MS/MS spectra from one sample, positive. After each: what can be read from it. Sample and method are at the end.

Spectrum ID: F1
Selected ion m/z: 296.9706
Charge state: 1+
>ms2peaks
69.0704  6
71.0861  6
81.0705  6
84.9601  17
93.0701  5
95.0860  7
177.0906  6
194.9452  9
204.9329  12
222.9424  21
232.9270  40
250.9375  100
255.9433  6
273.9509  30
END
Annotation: Reads as inorganic or metal-containing ion. (p = 0.80). Retention 5.5 min.

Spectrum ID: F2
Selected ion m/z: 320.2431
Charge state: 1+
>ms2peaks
74.0606  49 [C3H8NO+]
87.0683  19
88.0762  32 [C4H10NO+]
158.1541  19 [C9H20NO+]
172.1695  16 [C10H22NO+]
204.1594  17 [C10H22NO3+]
214.1799  17 [C12H24NO2+]
218.1751  66 [C11H24NO3+]
232.1906  100 [C12H26NO3+ (loss of C4H8O2)]
234.1699  45 [C11H24NO4+ (loss of C5H10O)]
274.2020  16 [C14H28NO4+ (loss of C2H6O)]
284.2222  24 [C16H30NO3+ (loss of 2 H2O)]
302.2326  22 [C16H32NO4+ (loss of H2O)]
320.2431  77 [precursor]
END
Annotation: C16H34NO5+; most likely C16H33NO5 as [M+H]+. No structure assigned. (p = 0.82). Retention 4.4 min.

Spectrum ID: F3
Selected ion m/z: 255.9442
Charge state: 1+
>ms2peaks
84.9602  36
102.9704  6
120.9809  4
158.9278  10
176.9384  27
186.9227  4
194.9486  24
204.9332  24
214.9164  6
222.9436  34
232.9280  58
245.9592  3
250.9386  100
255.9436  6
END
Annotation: Reads as inorganic or metal-containing ion. (p = 0.80). Retention 5.3 min.

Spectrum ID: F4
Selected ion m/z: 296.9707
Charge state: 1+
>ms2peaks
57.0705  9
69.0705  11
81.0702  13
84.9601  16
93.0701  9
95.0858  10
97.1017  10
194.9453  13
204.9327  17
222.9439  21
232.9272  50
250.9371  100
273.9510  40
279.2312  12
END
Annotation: Reads as inorganic or metal-containing ion. (p = 0.80). Retention 4.4 min.

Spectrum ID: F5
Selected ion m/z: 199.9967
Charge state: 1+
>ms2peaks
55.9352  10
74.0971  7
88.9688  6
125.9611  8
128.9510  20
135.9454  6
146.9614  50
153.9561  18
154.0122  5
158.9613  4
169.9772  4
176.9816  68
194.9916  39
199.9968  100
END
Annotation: Reads as iron adduct ion (FeC2H9N4O2Na+). (p = 0.95). Retention 5.0 min.

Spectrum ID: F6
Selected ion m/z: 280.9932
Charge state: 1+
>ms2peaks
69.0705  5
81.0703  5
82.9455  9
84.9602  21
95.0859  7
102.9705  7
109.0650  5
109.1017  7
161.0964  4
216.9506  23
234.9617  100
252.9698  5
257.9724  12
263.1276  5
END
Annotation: Reads as inorganic or metal-containing ion. (p = 0.80). Retention 4.6 min.

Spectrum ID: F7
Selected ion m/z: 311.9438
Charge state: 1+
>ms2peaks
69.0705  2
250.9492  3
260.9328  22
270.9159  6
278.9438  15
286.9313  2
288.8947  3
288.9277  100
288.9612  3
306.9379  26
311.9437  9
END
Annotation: Reads as inorganic or metal-containing ion. (p = 0.80). Retention 5.3 min.

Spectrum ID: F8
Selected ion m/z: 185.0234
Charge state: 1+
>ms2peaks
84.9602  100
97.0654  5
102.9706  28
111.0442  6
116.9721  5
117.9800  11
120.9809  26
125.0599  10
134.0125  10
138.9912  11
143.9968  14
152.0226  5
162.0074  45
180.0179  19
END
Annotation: Reads as calcium adduct ion (CaC5H9N2O3+). (p = 0.93). Retention 5.1 min.

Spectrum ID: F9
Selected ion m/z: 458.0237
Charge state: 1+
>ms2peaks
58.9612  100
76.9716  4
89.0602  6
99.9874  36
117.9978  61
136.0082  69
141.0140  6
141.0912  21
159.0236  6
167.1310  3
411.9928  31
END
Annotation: Small ions: 141.0912 C8H13O2+, 89.0602 C4H9O2+. Retention 5.7 min.

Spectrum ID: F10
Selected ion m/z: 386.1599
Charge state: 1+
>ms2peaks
74.0607  5 [C3H8NO+]
204.1022  12 [C12H14NO2+]
232.9290  9
234.9616  4
250.9386  20
266.1177  3 [C17H16NO2+]
267.1252  6 [C17H17NO2+•]
268.1332  4 [C17H18NO2+]
310.1432  8
326.1378  3
327.1468  26 [C19H21NO4+•]
368.1489  5
369.1562  3
386.1599  100 [precursor]
END
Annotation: C21H24NO6+; most likely C21H23NO6 as [M+H]+. No structure assigned. (p = 0.83). Retention 4.9 min.

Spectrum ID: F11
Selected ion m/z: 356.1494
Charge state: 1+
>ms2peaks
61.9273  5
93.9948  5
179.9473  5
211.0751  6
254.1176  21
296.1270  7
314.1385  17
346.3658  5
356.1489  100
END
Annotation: C20H22NO5+; most likely C20H21NO5 as [M+H]+. No structure assigned. Retention 4.8 min.

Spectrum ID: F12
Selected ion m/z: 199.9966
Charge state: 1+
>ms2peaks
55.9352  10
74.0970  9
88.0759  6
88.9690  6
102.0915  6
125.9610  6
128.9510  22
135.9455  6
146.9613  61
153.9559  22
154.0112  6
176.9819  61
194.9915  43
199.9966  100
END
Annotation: Reads as iron adduct ion (FeC2H9N4O2Na+). (p = 0.95). Retention 5.5 min.

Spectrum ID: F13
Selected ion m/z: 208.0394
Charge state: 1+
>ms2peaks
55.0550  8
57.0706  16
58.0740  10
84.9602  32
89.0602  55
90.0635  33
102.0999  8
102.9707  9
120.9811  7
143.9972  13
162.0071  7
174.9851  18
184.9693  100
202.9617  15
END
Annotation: Reads as inorganic or metal-containing ion. This scan alone may not settle the call. (p = 0.78). Retention 5.3 min.

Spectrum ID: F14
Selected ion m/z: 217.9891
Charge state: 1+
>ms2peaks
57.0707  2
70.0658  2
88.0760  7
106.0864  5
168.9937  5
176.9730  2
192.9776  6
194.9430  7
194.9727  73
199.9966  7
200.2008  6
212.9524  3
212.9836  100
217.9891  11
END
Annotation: Reads as inorganic or metal-containing ion. (p = 0.80). Retention 5.3 min.

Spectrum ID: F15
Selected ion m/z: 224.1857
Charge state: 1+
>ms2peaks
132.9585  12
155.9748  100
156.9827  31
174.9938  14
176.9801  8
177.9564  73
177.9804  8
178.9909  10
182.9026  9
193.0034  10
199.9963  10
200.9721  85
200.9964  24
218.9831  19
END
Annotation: Ion formula C10H26NO4+; adduct and structure open. This scan alone may not settle the call. Some main peaks are unassigned, so the spectrum may be mixed. Retention 5.4 min.

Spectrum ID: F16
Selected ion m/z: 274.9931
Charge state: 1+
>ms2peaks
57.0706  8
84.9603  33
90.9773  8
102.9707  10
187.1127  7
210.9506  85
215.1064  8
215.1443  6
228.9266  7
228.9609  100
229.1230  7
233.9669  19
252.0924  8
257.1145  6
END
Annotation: Reads as inorganic or metal-containing ion. (p = 0.80). Retention 5.8 min.

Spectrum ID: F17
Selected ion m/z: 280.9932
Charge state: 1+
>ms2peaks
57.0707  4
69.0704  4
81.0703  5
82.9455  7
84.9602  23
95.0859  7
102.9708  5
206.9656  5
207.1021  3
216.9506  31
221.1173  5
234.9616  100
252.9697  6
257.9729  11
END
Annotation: Reads as inorganic or metal-containing ion. (p = 0.80). Retention 5.7 min.

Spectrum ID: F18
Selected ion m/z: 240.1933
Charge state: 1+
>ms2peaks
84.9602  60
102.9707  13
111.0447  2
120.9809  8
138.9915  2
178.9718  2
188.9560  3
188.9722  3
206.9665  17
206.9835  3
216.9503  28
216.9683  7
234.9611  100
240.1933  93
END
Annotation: Reads as inorganic or metal-containing ion. (p = 0.80). Retention 5.5 min.

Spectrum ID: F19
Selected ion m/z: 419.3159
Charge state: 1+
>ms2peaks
50.9514  3
57.0707  44 [C4H9+]
69.9873  5
69.9911  5
71.0862  100 [C5H11+]
85.1017  47 [C6H13+]
90.9771  8
127.1481  5 [C9H19+]
149.0235  71 [C8H5O3+]
167.0341  5 [C8H7O4+]
196.2450  2
241.2817  3
246.9482  3
305.7368  3
END
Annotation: C26H43O4+; most likely C26H42O4 as [M+H]+. No structure assigned. (p = 0.96). Retention 4.5 min.
Possible structures for C26H42O4 [M+H]+ (probability): Diisononyl phthalate, CC(C)CCCCCCOC(=O)c1ccccc1C(=O)OCCCCCCC(C)C (0.30) | Bis(3,5,5-trimethylhexyl) phthalate, CC(CCOC(=O)c1ccccc1C(=O)OCCC(C)CC(C)(C)C)CC(C)(C)C (0.05) | bis(2,4-dimethylheptyl) benzene-1,2-dicarboxylate, CCCC(C)CC(C)COC(=O)c1ccccc1C(=O)OCC(C)CC(C)CCC (0.03) | not listed (0.62)

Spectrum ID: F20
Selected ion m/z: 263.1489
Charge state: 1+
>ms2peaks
81.0704  9 [C6H9+]
84.9603  12
95.0858  8 [C7H11+]
107.0858  8 [C8H11+]
113.0600  100 [C6H9O2+]
119.0858  7 [C9H11+]
157.1009  7
161.0959  7 [C11H13O+]
203.0703  8
203.1068  11
217.1226  10
234.9107  12
239.9312  7
245.1171  8
END
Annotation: Ion formula probably C12H23O6+. (p = 0.71). Retention 5.1 min.

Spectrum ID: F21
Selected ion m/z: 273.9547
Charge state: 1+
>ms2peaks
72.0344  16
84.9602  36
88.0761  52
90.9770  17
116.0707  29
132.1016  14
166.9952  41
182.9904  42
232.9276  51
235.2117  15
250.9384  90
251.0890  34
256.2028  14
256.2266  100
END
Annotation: Unknown. Retention 4.8 min.

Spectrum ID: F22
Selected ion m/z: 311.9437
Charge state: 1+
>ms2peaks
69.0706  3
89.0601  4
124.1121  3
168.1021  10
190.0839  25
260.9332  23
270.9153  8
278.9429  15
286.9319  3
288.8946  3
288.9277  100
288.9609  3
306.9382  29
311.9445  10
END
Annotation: Reads as inorganic or metal-containing ion. (p = 0.80). Retention 4.0 min.

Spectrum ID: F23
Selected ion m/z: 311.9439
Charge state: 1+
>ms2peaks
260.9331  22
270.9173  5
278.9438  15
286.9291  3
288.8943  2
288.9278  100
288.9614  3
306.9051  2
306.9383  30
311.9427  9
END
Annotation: Reads as inorganic or metal-containing ion. (p = 0.80). Retention 4.9 min.

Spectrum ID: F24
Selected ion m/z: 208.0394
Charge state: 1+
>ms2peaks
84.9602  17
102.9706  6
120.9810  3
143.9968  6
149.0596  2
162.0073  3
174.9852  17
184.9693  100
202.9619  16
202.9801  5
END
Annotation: Reads as inorganic or metal-containing ion. (p = 0.80). Retention 4.2 min.

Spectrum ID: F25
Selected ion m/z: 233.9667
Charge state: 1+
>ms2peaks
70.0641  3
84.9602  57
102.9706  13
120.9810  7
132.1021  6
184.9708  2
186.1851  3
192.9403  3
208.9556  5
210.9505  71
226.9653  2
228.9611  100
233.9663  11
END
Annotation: Reads as inorganic or metal-containing ion. (p = 0.80). Retention 5.6 min.

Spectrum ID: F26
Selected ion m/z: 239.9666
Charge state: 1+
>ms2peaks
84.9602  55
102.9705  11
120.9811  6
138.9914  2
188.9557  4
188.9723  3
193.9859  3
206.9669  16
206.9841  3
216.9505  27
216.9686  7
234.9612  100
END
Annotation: Reads as inorganic or metal-containing ion. (p = 0.80). Retention 4.6 min.

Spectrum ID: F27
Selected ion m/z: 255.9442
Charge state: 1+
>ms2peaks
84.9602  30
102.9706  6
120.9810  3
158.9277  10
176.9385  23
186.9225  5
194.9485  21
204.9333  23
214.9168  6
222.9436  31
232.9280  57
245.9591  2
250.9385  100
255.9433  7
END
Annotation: Reads as inorganic or metal-containing ion. (p = 0.80). Retention 4.9 min.

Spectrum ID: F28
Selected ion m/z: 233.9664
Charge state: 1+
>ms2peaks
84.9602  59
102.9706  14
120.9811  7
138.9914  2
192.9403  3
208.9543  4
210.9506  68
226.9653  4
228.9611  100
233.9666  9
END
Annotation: Reads as inorganic or metal-containing ion. (p = 0.80). Retention 5.1 min.

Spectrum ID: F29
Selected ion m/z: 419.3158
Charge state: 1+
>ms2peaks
57.0706  31 [C4H9+]
62.9922  2
71.0862  100 [C5H11+]
76.9614  2
85.1017  50 [C6H13+]
87.0443  4 [C4H7O2+]
90.9771  8
127.1479  4
144.0219  2
149.0234  74 [C8H5O3+]
167.0337  5 [C8H7O4+]
300.9195  2
319.1353  2
350.8919  3
END
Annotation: C26H43O4+; most likely C26H42O4 as [M+H]+. No structure assigned. Likely class: Benzene and substituted derivatives. (p = 0.97). Retention 5.3 min.
Possible structures for C26H42O4 [M+H]+ (probability): Diisononyl phthalate, CC(C)CCCCCCOC(=O)c1ccccc1C(=O)OCCCCCCC(C)C (0.30) | Bis(3,5,5-trimethylhexyl) phthalate, CC(CCOC(=O)c1ccccc1C(=O)OCCC(C)CC(C)(C)C)CC(C)(C)C (0.05) | bis(2,4-dimethylheptyl) benzene-1,2-dicarboxylate, CCCC(C)CC(C)COC(=O)c1ccccc1C(=O)OCC(C)CC(C)CCC (0.03) | not listed (0.62)

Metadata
Sample: run type: blank; method: laboratory 7
Data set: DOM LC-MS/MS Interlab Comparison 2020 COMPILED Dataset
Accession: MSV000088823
